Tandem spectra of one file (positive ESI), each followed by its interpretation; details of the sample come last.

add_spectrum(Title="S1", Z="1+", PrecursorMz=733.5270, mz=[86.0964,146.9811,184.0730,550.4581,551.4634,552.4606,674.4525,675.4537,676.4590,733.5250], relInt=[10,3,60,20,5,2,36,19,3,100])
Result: Ion formula probably C40H75N2NaO6P+. Estimated probability 0.78. RT 512 s.
Peak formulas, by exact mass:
- 86.0964: C5H12N+
- 146.9811: C2H5NaO4P+
- 674.4525: C37H66NNaO6P+ loss of C3H9N
- 675.4537: C37H67NNaO6P+•
- 733.5250: precursor

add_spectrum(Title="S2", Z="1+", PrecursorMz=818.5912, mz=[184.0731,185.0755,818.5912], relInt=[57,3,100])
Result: Probably PC 36:2;O2, C44H84NO10P, as [M+H]+. Estimated probability 0.81. RT 549 s.

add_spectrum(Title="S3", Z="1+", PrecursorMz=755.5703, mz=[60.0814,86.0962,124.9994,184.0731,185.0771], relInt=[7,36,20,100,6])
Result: A weak lead: PC O-34:5, C42H76NO7P, [M+NH4]+. Another ion of the same compound would help confirm this. Estimated probability 0.65. RT 557 s.
Peak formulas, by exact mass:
- 60.0814: C3H10N+
- 86.0962: C5H12N+
- 124.9994: C2H6O4P+

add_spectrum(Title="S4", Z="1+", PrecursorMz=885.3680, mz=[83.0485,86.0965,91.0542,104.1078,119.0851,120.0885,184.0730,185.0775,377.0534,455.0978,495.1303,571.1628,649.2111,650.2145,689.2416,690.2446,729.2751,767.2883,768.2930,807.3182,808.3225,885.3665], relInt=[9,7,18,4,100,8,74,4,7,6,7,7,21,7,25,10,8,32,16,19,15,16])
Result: Mass differences fit C6H6 to 807.3182. By mass alone: 119.0851 C9H11+, 91.0542 C7H7+, 86.0965 C5H12N+. No confident formula. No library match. RT 525 s.

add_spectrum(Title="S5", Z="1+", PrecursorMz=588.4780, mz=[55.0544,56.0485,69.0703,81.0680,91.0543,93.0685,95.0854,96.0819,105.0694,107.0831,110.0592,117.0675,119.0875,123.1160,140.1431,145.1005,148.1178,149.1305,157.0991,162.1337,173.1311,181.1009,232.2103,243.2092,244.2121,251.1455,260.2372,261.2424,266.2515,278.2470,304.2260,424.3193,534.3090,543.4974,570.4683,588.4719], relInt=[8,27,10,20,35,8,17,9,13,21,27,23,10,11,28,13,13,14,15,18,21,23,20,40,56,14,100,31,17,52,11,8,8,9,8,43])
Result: By mass alone: 173.1311 C13H17+, 145.1005 C11H13+, 140.1431 C9H18N+, 123.1160 C9H15+, 105.0694 C8H9+, 95.0854 C7H11+, 91.0543 C7H7+, 69.0703 C5H9+, 56.0485 C3H6N+, 55.0544 C4H7+. No confident formula. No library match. RT 578 s.

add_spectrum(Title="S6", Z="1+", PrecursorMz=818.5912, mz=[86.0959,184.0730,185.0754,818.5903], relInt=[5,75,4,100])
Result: Probably PC 36:2;O2, C44H84NO10P, as [M+H]+. Estimated probability 0.82. RT 544 s.
Peak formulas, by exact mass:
- 86.0959: C5H12N+
- 818.5903: precursor

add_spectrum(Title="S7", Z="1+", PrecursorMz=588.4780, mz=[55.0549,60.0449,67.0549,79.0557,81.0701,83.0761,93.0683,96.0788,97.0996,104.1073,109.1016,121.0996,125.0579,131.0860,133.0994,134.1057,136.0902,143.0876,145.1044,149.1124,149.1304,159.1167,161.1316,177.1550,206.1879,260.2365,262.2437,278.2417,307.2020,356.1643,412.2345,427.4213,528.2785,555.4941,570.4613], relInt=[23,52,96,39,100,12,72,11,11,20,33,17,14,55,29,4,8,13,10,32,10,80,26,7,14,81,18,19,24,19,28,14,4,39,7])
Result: Ion formula probably C40H62NO2+. Estimated probability 0.61. RT 578 s.
Peak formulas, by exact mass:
- 55.0549: C4H7+
- 67.0549: C5H7+
- 81.0701: C6H9+
- 109.1016: C8H13+
- 131.0860: C10H11+
- 159.1167: C12H15+
- 161.1316: C12H17+
- 260.2365: C18H30N+

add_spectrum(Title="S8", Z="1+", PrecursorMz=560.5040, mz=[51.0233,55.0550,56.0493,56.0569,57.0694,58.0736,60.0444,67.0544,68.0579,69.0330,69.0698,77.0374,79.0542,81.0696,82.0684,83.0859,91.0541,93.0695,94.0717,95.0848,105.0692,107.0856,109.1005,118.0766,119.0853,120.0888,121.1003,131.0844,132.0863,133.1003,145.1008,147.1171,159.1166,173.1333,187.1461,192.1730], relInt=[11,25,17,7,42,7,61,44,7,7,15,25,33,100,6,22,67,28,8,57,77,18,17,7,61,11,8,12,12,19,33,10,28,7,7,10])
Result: Ion formula probably C36H66NO3+. Estimated probability 0.65. RT 572 s.
Peak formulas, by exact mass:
- 51.0233: C4H3+
- 55.0550: C4H7+
- 56.0493: C3H6N+
- 57.0694: C4H9+
- 60.0444: C2H6NO+
- 67.0544: C5H7+
- 69.0330: C4H5O+
- 69.0698: C5H9+
- 77.0374: C6H5+
- 79.0542: C6H7+
- 81.0696: C6H9+
- 83.0859: C6H11+
- 91.0541: C7H7+
- 93.0695: C7H9+
- 95.0848: C7H11+
- 105.0692: C8H9+
- 107.0856: C8H11+
- 109.1005: C8H13+
- 119.0853: C9H11+
- 121.1003: C9H13+
- 131.0844: C10H11+
- 133.1003: C10H13+
- 145.1008: C11H13+
- 147.1171: C11H15+
- 159.1166: C12H15+
- 192.1730: C13H22N+

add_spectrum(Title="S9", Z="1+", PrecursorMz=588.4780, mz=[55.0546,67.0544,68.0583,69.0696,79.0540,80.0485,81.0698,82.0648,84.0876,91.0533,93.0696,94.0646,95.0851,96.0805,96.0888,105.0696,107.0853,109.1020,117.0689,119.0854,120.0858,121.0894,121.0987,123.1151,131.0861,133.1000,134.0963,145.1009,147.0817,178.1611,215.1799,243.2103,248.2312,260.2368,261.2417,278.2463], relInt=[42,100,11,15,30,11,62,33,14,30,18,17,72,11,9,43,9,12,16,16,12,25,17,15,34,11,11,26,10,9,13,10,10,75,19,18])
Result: By mass alone: 145.1009 C11H13+, 134.0963 C9H12N+, 133.1000 C10H13+, 119.0854 C9H11+, 117.0689 C9H9+, 107.0853 C8H11+, 105.0696 C8H9+, 96.0805 C6H10N+, 95.0851 C7H11+, 94.0646 C6H8N+, 93.0696 C7H9+, 91.0533 C7H7+, 82.0648 C5H8N+, 81.0698 C6H9+, 80.0485 C5H6N+, 79.0540 C6H7+, 69.0696 C5H9+, 67.0544 C5H7+, 55.0546 C4H7+. No confident formula. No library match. RT 576 s.

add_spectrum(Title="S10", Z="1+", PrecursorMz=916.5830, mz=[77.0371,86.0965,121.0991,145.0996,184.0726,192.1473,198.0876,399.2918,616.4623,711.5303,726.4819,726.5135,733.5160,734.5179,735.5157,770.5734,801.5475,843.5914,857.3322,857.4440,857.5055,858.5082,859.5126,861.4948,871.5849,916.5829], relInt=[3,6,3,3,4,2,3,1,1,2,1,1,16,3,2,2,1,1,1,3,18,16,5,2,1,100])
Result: C53H84NNaO8P+; most likely C53H84NO8P as [M+Na]+. No structure assigned. Estimated probability 0.84. RT 563 s.
Peak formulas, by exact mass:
- 86.0965: C5H12N+
- 857.5055: C50H75NaO8P+ loss of C3H9N
- 916.5829: precursor

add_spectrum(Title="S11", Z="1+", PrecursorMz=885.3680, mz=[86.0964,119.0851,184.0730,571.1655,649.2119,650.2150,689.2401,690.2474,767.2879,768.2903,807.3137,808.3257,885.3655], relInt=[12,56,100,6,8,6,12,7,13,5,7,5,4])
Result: By mass alone: 119.0851 C9H11+, 86.0964 C5H12N+. No confident formula. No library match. RT 526 s.

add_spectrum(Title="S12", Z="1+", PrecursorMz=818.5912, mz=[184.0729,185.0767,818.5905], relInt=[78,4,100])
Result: Probably PC 36:2;O2, C44H84NO10P, as [M+H]+. Estimated probability 0.81. RT 550 s.

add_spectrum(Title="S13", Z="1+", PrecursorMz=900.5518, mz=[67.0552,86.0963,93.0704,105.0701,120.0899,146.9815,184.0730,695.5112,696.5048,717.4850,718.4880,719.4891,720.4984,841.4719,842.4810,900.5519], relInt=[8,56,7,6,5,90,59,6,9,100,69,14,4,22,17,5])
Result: Probably PC 44:12, C52H80NO8P, as [M+Na]+. Estimated probability 0.82. RT 560 s.
Peak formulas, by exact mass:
- 86.0963: C5H12N+
- 93.0704: C7H9+
- 105.0701: C8H9+
- 146.9815: C2H5NaO4P+
- 696.5048: C41H72NNaO4P+
- 720.4984: C48H66NO4+ loss of C4H14NaO4P
- 841.4719: C49H71NaO8P+ loss of C3H9N
- 842.4810: C49H72NaO8P+•
- 900.5519: precursor

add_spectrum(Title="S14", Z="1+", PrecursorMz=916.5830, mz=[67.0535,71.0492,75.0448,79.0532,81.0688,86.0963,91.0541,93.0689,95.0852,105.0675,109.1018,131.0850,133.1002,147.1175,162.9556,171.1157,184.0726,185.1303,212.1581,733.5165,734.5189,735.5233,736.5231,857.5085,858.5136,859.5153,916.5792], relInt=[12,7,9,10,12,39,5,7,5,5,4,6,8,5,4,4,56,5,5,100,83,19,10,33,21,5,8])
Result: C53H84NNaO8P+; most likely C53H84NO8P as [M+Na]+. No structure assigned. A better scan would help confirm this. Estimated probability 0.82. RT 563 s.
Peak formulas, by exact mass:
- 67.0535: C5H7+
- 71.0492: C4H7O+
- 75.0448: C3H7O2+
- 79.0532: C6H7+
- 81.0688: C6H9+
- 86.0963: C5H12N+
- 91.0541: C7H7+
- 93.0689: C7H9+
- 95.0852: C7H11+
- 131.0850: C10H11+
- 133.1002: C10H13+
- 171.1157: C13H15+
- 857.5085: C50H75NaO8P+ loss of C3H9N
- 858.5136: C50H76NaO8P+•
- 916.5792: precursor

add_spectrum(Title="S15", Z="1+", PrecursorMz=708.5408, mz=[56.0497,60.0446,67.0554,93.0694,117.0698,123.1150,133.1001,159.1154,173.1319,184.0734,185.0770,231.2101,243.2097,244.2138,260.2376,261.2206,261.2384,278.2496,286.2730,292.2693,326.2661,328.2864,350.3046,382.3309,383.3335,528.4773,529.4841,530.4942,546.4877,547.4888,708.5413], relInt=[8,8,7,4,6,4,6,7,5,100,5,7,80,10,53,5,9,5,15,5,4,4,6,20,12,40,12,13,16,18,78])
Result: Mass differences fit C6H10O5 to 546.4877, C6H12O6 to 528.4773. Formula candidates: C41H74NO8+, score 0.85. Top candidate: [M+H]+ of C41H73NO8. Under C41H74NO8+: main product ions: 547.4888 C32H67O6+, 546.4877 C35H64NO3+, 530.4942 C35H64NO2+, 528.4773 C35H62NO2+, 382.3309 C23H44NO3+, 350.3046 C22H40NO2+, 326.2661 C19H36NO3+, 286.2730 C17H36NO2+, 261.2206 C18H29O+, 260.2376 C18H30N+, 243.2097 C18H27+, 231.2101 C17H27+, 173.1319 C13H17+, 159.1154 C12H15+, 133.1001 C10H13+, 117.0698 C9H9+, 93.0694 C7H9+, 60.0446 C2H6NO+, 56.0497 C3H6N+. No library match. RT 558 s.

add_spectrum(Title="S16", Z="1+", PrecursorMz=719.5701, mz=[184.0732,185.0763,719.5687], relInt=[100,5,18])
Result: C39H80N2O7P+; most likely C39H79N2O7P as [M+H]+. No structure assigned. Estimated probability 0.89. RT 564 s.

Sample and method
Organism or sample type: Tunicata
Mass spectrometer: 6545 Q-TOF LC/MS
Preparation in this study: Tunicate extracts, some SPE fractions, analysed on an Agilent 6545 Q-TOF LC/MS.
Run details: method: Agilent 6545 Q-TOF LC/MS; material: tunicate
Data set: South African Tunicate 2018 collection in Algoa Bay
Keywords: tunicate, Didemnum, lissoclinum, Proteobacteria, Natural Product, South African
